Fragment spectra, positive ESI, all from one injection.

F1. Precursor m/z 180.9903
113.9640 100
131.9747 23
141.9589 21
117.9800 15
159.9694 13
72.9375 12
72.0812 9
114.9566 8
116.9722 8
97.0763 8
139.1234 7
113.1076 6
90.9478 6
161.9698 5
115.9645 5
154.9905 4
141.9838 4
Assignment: Likely inorganic or metal-containing ion. Confidence 0.80. RT = 437 s

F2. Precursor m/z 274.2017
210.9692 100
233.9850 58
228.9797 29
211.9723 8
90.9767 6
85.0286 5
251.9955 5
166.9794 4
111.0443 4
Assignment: Composition C14H28NO4+; not identified further. This scan alone may not settle the call. Much of the strong signal is not assigned to this ion. RT = 183 s

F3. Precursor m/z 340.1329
189.0698 100 C7H13N2O2S+ (loss of C8H9NO2)
323.1064 51 C15H19N2O4S+ (loss of NH3)
107.0494 20 C7H7O+
324.1097 12
229.0644 11 C9H13N2O3S+ (loss of C6H9NO)
160.0429 9 C6H10NO2S+ (loss of C9H12N2O2)
190.0736 6
143.0642 6 C6H11N2S+ (loss of C9H11NO4)
305.0966 6 C15H17N2O3S+ (loss of H2O + NH3)
69.0451 5 C3H5N2+
126.0376 5 C6H8NS+
295.1115 5 C14H19N2O3S+ (loss of CH3NO)
163.0868 4 C9H11N2O+ (loss of C6H11NO3S)
277.1011 4 C14H17N2O2S+ (loss of CH5NO2)
191.0823 4 C10H11N2O2+ (loss of C5H11NO2S)
Assignment: Likely CC1(C)SC(CNC(=O)C(N)c2ccc(O)cc2)NC1C(=O)O (C15H21N3O4S, [M+H]+). Likely class: Carboxylic acids and derivatives. Confidence 0.73. RT = 35 s.
Ranked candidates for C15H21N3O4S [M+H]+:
  73% CC1(C)SC(CNC(=O)C(N)c2ccc(O)cc2)NC1C(=O)O
  27% something else

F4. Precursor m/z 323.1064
189.0698 100 C7H13N2O2S+ (loss of C8H6O2)
174.0527 52
323.1067 36 C15H19N2O4S+ (precursor)
107.0494 30 C7H7O+
128.0532 13 C6H10NS+ (loss of C9H9NO4)
229.0643 12 C9H13N2O3S+ (loss of C6H6O)
69.0451 11 C3H5N2+
91.8911 9
203.8776 8
122.0603 8 C7H8NO+
126.0376 7 C6H8NS+ (loss of C9H11NO4)
274.8723 6
163.0867 6 C9H11N2O+ (loss of C6H8O3S)
106.9624 6
131.0545 6
194.7757 5
194.1157 5
51.9475 4
Assignment: C15H19N2O4S+; most likely C15H18N2O4S as [M+H]+. No structure assigned. This scan alone may not settle the call. Confidence 0.91. RT = 49 s

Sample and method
Sample origin: Homo sapiens
Mass spectrometer: Q Exactive
Study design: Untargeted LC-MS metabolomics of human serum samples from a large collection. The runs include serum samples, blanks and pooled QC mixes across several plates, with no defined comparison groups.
Sample: material: serum
Study: U19 T1000 Serum Untargeted Metabolomics
